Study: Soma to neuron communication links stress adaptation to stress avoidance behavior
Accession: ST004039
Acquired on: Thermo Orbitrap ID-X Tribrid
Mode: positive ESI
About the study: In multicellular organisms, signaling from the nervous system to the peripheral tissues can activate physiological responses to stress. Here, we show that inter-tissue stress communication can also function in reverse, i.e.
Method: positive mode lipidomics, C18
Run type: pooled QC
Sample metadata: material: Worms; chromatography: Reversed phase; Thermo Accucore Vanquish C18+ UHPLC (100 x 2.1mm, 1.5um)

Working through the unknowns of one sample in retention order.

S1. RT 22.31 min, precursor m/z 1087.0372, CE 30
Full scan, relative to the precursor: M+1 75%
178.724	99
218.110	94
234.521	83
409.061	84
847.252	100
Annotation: Best ion formula, uncertain: C70H136NO6+. A better scan would help confirm this. Some main peaks are unassigned, so the spectrum may be mixed.

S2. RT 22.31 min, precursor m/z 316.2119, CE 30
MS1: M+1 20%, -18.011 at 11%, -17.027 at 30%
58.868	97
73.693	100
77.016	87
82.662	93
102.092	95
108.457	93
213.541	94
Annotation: Best ion formula, uncertain: C16H30NO5+. A better scan would help confirm this. Some main peaks are unassigned, so the spectrum may be mixed.

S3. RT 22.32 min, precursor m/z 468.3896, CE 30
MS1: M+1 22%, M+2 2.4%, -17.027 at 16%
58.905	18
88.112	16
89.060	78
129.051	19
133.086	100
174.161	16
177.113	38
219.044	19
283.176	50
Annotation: Likely formula C24H50O7 ([M+NH4]+, ion C24H54NO7+). Class: Organooxygen compounds. Confidence 0.75.
Structure candidates for C24H50O7 [M+NH4]+, most likely first: Hexaethylene glycol monododecyl ether, CCCCCCCCCCCCOCCOCCOCCOCCOCCOCCO, p=14%; CCCCCCCCCCC(C)OCCOCCOCCOCCOCCOCCO (in silico), p=10%; CC(C)CC(C)CC(CC(C)C)OCCOCCOCCOCCOCCOCCO, p=5%; none of these, p=71%

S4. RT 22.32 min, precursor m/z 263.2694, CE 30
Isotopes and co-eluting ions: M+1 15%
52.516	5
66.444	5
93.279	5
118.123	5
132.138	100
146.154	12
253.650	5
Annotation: Best ion formula, uncertain: C14H35N2O2+. A better scan would help confirm this. Confidence 0.73.
Annotated peaks: m/z 146.154 C8H20NO+; m/z 132.138 C7H18NO+; m/z 118.123 C6H16NO+

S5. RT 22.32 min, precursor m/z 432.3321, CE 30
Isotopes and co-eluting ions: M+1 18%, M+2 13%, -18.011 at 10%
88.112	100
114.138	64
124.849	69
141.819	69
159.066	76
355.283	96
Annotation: Best ion formula, uncertain: C23H46NO6+. A better scan would help confirm this.

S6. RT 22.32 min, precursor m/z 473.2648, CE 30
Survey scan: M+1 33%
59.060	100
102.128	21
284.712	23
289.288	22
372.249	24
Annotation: Candidate ion formulas, none certain: C26H37N2O6+ 0.66. Top candidate: [M+H]+ of C26H36N2O6. Under C26H37N2O6+: peaks explained: 102.128 C6H16N+, 59.060 C2H7N2+. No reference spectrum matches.

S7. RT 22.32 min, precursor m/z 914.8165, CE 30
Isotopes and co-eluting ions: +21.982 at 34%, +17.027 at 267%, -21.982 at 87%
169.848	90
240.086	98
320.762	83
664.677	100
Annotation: Ion formula C58H108NO6+; adduct and structure open.

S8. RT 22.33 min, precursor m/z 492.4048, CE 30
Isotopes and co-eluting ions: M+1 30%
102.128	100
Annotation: Best ion formula, uncertain: C30H54NO4+. Confidence 0.83.
Annotated peaks: m/z 102.128 C6H16N+

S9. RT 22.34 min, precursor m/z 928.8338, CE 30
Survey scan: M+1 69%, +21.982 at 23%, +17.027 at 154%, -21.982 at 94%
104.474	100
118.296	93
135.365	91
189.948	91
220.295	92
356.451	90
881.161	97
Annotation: Ion formula C59H110NO6+; adduct and structure open. A better scan would help confirm this. Some main peaks are unassigned, so the spectrum may be mixed.

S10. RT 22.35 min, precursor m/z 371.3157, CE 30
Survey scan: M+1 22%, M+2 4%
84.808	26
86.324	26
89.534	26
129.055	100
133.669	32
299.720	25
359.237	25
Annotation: Ion formula C22H43O4+; adduct and structure open. A better scan would help confirm this. Some main peaks are unassigned, so the spectrum may be mixed.

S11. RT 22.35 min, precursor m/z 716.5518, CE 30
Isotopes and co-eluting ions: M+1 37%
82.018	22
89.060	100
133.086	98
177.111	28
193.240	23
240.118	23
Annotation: [M+NH4]+ of C36H74O12; a weak lead is CCCCCCCCCCCCCCOCCOCCOCCOCCOCCOCCOCCOCCOCCOCCOCCO or something close to it. Confidence 0.59.
Structure candidates for C36H74O12 [M+NH4]+, most likely first: CCCCCCCCCCCCCCOCCOCCOCCOCCOCCOCCOCCOCCOCCOCCOCCO, p=59%; none of these, p=41%
Annotated peaks: m/z 177.111 C8H17O4+; m/z 133.086 C6H13O3+; m/z 89.060 C4H9O2+

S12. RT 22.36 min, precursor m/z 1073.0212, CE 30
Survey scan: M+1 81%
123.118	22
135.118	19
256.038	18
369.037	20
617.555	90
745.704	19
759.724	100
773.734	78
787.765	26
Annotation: Best ion formula, uncertain: C69H134NO6+. A better scan would help confirm this.

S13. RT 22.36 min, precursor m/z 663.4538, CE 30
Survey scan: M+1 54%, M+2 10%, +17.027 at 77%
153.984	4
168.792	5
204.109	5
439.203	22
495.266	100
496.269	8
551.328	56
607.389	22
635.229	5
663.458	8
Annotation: [M+H]+ of C42H63O4P, probably Tris(2,4-di-tert-butylphenyl)phosphate, CC(C)(C)c1ccc(OP(=O)(Oc2ccc(C(C)(C)C)cc2C(C)(C)C)Oc2ccc(C(C)(C)C)cc2C(C)(C)C)c(C(C)(C)C)c1. Confidence 0.81.
Structure candidates for C42H63O4P [M+H]+, most likely first: Tris(2,4-di-tert-butylphenyl)phosphate, CC(C)(C)c1ccc(OP(=O)(Oc2ccc(C(C)(C)C)cc2C(C)(C)C)Oc2ccc(C(C)(C)C)cc2C(C)(C)C)c(C(C)(C)C)c1, p=81%; none of these, p=19%
Annotated peaks: m/z 663.458 C42H64O4P+ precursor; m/z 607.389 C38H56O4P+ (loss of C4H8); m/z 551.328 C34H48O4P+; m/z 495.266 C30H40O4P+; m/z 439.203 C26H32O4P+

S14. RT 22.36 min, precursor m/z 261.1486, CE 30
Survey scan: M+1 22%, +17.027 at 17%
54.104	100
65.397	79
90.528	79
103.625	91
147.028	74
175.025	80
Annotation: Ion formula C16H21O3+; adduct and structure open. This ion alone may not settle the call. Some main peaks are unassigned, so the spectrum may be mixed.

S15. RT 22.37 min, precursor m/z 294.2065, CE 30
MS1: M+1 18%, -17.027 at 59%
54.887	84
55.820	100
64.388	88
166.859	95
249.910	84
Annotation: Best ion formula, uncertain: C17H28NO3+. A better scan would help confirm this. Some main peaks are unassigned, so the spectrum may be mixed.

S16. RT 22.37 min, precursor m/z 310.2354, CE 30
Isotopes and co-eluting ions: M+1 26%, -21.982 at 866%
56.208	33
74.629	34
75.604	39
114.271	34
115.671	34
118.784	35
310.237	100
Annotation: Ion formula C16H33NNaO3+; adduct and structure open. This ion alone may not settle the call. Some main peaks are unassigned, so the spectrum may be mixed.

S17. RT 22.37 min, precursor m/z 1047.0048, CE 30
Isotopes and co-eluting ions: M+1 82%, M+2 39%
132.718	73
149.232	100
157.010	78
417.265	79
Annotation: Best ion formula, uncertain: C67H132NO6+. A better scan would help confirm this. Some main peaks are unassigned, so the spectrum may be mixed.

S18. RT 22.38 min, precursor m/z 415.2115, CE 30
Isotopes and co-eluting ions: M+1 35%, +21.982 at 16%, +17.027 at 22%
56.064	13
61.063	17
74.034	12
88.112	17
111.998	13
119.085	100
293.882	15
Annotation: Best ion formula, uncertain: C24H31O6+. Confidence 0.58.
Structure candidates for C24H32O7 [M+H-H2O]+, most likely first: Schizandrin, COc1cc2c(c(OC)c1OC)-c1c(cc(OC)c(OC)c1OC)CC(C)(O)C(C)C2, p=29%; none of these, p=71%
Annotated peaks: m/z 119.085 C9H11+

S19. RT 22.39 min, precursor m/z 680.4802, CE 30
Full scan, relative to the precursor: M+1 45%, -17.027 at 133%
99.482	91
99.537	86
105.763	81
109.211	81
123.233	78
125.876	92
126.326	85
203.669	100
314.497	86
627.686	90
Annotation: Best ion formula, uncertain: C42H67NO4P+. A better scan would help confirm this. Some main peaks are unassigned, so the spectrum may be mixed.

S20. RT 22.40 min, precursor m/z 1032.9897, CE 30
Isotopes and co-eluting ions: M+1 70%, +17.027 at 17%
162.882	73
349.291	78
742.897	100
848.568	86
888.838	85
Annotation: Best ion formula, uncertain: C66H130NO6+. A better scan would help confirm this.

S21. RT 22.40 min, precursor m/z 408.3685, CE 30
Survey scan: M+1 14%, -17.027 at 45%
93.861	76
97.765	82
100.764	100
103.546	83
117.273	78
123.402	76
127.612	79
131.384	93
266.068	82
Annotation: Best ion formula, uncertain: C22H50NO5+. A better scan would help confirm this. Some main peaks are unassigned, so the spectrum may be mixed.

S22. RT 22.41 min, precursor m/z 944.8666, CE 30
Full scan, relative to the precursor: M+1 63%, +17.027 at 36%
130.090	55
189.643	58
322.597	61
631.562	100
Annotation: Ion formula C60H114NO6+; adduct and structure open. A better scan would help confirm this. Some main peaks are unassigned, so the spectrum may be mixed.

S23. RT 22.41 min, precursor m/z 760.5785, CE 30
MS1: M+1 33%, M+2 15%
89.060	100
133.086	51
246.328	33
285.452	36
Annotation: Best ion formula, uncertain: C38H82NO13+. Confidence 0.65.
Annotated peaks: m/z 133.086 C6H13O3+; m/z 89.060 C4H9O2+

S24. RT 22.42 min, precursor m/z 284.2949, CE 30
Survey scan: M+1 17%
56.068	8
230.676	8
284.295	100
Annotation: Ion formula C18H38NO+; adduct and structure open. A better scan would help confirm this.

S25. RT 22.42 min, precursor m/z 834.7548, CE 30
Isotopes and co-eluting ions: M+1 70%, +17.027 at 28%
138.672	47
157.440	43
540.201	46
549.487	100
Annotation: Ion formula C52H100NO6+; adduct and structure open. A better scan would help confirm this. Some main peaks are unassigned, so the spectrum may be mixed.
